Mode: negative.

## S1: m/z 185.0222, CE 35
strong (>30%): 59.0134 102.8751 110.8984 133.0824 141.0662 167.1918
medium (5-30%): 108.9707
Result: Tentative composition C4H10O6P-. A better scan would help confirm this. Some main peaks are unassigned, so the spectrum may be mixed. The spectrum may be mixed. tR 184 s.

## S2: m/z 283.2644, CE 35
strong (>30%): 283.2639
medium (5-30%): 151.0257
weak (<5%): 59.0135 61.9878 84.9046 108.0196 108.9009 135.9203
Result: Tentative composition C18H35O2-. tR 181 s.

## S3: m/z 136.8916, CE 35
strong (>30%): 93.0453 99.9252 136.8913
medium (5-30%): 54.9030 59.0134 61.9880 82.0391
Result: No confident match or formula. tR 185 s.

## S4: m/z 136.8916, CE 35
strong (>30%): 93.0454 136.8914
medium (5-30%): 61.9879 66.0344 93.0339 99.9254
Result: Unassigned. The spectrum may be mixed. tR 180 s.

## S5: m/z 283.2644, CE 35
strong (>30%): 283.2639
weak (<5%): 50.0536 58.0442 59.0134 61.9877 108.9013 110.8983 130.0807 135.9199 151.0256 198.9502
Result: Tentative composition C18H35O2-. tR 186 s.

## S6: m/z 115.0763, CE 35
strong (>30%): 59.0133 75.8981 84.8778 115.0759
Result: Tentative composition C6H11O2-. tR 185 s.

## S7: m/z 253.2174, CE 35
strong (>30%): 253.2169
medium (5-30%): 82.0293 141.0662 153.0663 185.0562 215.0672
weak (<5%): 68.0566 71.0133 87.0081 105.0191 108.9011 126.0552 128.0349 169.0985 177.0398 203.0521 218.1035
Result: Tentative composition C16H29O2-. A better scan would help confirm this. tR 182 s.

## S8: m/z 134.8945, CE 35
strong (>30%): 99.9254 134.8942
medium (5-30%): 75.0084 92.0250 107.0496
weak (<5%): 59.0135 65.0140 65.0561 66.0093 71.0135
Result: Unassigned. tR 184 s.

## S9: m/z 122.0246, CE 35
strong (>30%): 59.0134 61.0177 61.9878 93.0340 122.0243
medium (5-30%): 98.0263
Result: Tentative composition C6H4NO2-. A better scan would help confirm this. tR 179 s.

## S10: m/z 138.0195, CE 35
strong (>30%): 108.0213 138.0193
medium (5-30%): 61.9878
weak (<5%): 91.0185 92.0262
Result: The ion is C6H4NO3-. tR 182 s.

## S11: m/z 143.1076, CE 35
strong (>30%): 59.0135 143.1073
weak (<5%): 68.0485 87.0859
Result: Ion C8H15O2-, likely [M-H]- of C8H16O2; structure open. tR 186 s.
Peak formulas, by exact mass: 59.0135 C2H3O2- (C6H12 lost); 143.1073 C8H15O2- (precursor)
Candidates for C8H16O2 [M-H]-, with the chance of each: 25% Hexyl acetate, CCCCCCOC(C)=O; 75% other

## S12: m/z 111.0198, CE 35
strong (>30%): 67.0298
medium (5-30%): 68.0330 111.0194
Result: The ion is C4H3N2O2-. A better scan would help confirm this. The spectrum may be mixed. tR 186 s.
Peak formulas, by exact mass: 67.0298 C3H3N2- (CO2 lost); 111.0194 C4H3N2O2- (precursor)

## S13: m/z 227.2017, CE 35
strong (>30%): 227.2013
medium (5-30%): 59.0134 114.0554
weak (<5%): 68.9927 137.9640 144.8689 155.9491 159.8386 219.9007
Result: The ion is C14H27O2-. tR 183 s.

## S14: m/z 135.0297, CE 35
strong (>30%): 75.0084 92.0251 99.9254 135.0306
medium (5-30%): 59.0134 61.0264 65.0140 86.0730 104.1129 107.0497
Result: Tentative composition C4H7O5-. The spectrum may be mixed. tR 183 s.

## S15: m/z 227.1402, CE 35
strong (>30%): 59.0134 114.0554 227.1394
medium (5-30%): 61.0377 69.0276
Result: Ion C11H19N2O3-, likely [M-H]- of C11H20N2O3; structure open. The spectrum may be mixed. tR 185 s.
Peak formulas, by exact mass: 59.0134 C2H3O2-; 114.0554 C5H8NO2-; 227.1394 C11H19N2O3- (precursor)
Candidates for C11H20N2O3 [M-H]-, with the chance of each: 9% Leucylproline, CC(C)CC(N)C(=O)N1CCCC1C(=O)O; 6% CC1(O)CC2(C)N(O)C3CCCCC3N2O1; 5% H-Ile-Pro-OH, CCC(C)C(N)C(=O)N1CCCC1C(=O)O; 80% other

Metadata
Source: Vibrio cholerae
Instrument: Thermo Fusion Orbitrap
Strain: N16961 background
Method: hilic neg
Material: bacterial cells
Sample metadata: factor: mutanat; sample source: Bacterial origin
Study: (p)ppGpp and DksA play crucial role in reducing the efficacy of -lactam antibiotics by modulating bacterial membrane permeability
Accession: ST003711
